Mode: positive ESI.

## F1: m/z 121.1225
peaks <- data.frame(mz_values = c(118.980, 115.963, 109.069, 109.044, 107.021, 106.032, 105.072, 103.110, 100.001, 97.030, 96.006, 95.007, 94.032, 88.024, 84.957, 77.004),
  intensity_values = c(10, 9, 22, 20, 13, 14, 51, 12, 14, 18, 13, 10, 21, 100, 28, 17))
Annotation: Tentative composition C6H17O2+. Another ion of the same compound would help confirm this. Some main peaks are unassigned, so the spectrum may be mixed. tR 202 s.

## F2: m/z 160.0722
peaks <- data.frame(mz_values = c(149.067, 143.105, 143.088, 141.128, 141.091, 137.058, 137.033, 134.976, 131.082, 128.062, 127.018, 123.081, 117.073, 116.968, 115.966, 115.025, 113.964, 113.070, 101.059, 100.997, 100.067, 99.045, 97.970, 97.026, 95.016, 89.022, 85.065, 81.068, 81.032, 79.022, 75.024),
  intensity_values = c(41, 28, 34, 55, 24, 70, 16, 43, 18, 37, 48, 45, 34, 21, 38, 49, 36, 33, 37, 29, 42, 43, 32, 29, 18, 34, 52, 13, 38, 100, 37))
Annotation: Neutral losses: C3H9N to 100.997. Small ions: 99.045 C5H7O2+, 85.065 C5H9O+. tR 189 s.

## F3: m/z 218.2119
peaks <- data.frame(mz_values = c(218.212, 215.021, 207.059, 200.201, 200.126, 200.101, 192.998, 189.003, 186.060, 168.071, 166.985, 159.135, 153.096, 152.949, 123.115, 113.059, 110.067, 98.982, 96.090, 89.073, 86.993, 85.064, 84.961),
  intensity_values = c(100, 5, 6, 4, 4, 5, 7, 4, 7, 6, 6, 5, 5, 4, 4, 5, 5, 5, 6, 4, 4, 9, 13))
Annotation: Tentative composition C12H28NO2+. The call may need more than this one scan. tR 183 s.

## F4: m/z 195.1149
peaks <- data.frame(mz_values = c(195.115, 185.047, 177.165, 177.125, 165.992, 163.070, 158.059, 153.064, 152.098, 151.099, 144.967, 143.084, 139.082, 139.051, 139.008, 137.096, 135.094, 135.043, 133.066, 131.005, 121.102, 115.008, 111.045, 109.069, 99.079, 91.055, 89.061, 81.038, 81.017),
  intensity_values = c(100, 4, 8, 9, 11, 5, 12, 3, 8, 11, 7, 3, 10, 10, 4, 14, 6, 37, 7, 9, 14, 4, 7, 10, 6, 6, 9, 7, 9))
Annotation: Tentative composition C8H20O3P+. The call may need more than this one scan. tR 203 s.

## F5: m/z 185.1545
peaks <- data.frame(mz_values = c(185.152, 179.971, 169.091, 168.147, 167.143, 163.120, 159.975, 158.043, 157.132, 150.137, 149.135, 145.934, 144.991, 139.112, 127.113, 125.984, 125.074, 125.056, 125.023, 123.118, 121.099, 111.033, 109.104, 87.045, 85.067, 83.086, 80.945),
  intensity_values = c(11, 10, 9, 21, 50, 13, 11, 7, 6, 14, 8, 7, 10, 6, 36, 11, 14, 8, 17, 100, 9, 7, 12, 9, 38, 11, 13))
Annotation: Likely formula C11H20O2 ([M+H]+, ion C11H21O2+). tR 215 s.

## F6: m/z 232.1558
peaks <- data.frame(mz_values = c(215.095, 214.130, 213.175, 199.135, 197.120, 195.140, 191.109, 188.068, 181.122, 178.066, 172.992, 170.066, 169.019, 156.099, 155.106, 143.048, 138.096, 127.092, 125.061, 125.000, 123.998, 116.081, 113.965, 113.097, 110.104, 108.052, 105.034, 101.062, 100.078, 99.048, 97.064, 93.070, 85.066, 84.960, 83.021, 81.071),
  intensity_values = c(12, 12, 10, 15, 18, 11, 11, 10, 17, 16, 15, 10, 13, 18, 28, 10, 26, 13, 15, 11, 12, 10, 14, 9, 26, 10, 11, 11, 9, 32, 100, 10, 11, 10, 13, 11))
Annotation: Tentative composition C11H22NO4+. This scan alone may not settle the call. tR 193 s.

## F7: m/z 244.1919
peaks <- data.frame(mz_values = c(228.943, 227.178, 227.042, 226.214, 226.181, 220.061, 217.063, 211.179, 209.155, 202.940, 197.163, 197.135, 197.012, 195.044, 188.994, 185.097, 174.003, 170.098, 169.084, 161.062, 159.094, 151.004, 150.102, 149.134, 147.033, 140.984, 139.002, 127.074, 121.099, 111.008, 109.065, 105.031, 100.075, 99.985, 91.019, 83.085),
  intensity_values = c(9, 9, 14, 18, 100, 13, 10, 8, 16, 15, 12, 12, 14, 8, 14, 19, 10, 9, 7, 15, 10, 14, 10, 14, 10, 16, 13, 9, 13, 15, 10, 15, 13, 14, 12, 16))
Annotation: Composition C13H26NO3+; not identified further. Some main peaks are unassigned, so the spectrum may be mixed. tR 212 s.

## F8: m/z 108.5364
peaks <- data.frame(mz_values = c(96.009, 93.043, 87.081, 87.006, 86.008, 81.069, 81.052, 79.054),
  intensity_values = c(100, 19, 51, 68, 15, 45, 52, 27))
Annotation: Not annotated. tR 189 s.

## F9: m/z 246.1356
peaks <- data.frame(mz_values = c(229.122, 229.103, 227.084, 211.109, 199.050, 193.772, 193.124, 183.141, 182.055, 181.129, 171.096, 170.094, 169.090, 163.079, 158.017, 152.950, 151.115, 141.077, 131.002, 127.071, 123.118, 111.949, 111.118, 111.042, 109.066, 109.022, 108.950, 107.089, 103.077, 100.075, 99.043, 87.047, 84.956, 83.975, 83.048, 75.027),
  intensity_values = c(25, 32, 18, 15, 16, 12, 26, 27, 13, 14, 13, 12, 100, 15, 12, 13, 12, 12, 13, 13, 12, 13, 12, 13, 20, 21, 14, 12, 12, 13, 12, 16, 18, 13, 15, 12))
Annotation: Tentative composition C11H20NO5+. This scan alone may not settle the call. Some main peaks are unassigned, so the spectrum may be mixed. tR 185 s.

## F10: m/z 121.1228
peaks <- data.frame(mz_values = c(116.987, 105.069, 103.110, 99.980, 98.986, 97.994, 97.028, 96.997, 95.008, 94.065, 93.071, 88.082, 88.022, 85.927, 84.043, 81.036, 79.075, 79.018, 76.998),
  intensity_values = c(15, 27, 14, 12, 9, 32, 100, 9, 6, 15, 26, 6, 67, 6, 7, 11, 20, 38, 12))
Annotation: Composition C6H17O2+; not identified further. Another ion of the same compound would help confirm this. Some main peaks are unassigned, so the spectrum may be mixed. tR 225 s.

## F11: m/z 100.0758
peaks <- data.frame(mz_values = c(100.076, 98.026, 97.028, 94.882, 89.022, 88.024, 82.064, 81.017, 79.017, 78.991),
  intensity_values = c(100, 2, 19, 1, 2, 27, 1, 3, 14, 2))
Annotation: Tentative composition C5H10NO+. Another ion of the same compound would help confirm this. tR 217 s.

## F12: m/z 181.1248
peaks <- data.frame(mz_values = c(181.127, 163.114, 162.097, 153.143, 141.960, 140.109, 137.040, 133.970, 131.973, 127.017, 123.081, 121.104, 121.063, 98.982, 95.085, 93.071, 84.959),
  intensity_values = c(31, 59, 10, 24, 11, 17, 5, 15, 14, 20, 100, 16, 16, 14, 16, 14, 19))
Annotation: Neutral losses: H2O to 163.114, C2H4O2 to 121.104. Small ions: 123.081 C8H11O+, 93.071 C7H9+. tR 186 s.

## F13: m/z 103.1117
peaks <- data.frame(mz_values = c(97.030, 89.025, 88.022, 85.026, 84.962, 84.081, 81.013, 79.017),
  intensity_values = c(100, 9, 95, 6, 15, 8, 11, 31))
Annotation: Composition C6H15O+; not identified further. This scan alone may not settle the call. Some main peaks are unassigned, so the spectrum may be mixed. tR 214 s.

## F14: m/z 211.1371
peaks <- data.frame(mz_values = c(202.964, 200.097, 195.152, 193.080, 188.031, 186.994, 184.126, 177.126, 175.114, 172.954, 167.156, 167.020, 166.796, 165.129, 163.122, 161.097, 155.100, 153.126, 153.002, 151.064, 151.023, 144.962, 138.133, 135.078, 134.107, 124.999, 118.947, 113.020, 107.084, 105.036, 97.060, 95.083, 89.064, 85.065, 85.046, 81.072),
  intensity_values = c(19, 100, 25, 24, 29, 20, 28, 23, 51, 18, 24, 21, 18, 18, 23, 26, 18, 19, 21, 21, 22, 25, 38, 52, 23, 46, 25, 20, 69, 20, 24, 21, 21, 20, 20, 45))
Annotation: Neutral losses: HCN to 184.126. tR 200 s.

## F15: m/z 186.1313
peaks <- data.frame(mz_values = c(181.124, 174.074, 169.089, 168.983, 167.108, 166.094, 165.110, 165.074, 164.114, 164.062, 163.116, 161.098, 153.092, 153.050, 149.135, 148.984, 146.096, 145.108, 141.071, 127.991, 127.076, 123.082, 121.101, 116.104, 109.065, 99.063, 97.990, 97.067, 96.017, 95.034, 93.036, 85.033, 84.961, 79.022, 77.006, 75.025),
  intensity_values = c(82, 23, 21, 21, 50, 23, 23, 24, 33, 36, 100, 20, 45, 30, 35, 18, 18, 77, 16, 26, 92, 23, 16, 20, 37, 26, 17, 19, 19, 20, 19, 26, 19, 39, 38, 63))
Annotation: Unassigned. tR 184 s.

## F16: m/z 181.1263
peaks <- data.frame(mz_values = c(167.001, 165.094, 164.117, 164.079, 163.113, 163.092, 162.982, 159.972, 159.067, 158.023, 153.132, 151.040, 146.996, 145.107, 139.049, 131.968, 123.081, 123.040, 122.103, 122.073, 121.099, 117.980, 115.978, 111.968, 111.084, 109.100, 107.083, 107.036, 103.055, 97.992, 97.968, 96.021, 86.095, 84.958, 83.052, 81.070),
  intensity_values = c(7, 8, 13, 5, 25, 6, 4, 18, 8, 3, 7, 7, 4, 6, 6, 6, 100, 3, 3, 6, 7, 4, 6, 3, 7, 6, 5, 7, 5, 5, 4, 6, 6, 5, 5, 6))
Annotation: Unknown. tR 208 s.

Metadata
Acquired on: maXis
Sample: run type: blank
Data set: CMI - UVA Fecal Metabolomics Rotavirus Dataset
